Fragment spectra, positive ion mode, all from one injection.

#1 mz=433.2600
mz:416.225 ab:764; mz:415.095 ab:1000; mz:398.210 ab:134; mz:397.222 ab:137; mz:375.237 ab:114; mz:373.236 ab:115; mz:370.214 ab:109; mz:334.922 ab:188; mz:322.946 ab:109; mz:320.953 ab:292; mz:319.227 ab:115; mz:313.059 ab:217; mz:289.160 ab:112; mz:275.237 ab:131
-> Losses from the precursor: C2H4O2 to 373.236. Retention 136 s.

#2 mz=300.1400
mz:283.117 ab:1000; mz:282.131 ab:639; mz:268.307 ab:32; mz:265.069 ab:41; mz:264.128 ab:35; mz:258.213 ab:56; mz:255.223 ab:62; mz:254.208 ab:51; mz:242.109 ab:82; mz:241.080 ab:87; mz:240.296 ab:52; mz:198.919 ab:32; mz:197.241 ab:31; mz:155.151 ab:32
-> Formula candidates: C18H22NOS+ (score 0.70, explains 39%). If right, neutral C18H21NOS, [M+H]+. Under C18H22NOS+: peaks explained: 283.117 C18H19OS+, 282.131 C18H20NS+. Losses from the precursor: H2O to 282.131. Retention 264 s.

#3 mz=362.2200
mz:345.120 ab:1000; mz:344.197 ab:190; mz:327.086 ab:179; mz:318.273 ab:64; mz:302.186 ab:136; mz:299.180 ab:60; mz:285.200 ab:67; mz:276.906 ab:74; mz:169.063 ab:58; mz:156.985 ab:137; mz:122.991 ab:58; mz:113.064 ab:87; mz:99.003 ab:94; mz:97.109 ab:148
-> Ion formula probably C17H32NO7+. A better scan would help confirm this. Some main peaks are unassigned, so the spectrum may be mixed. Retention 74 s.

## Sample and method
MS platform: LTQ Velos ETD
Method: lipidomics LC-MS/MS positive mode
Run type: blank
Data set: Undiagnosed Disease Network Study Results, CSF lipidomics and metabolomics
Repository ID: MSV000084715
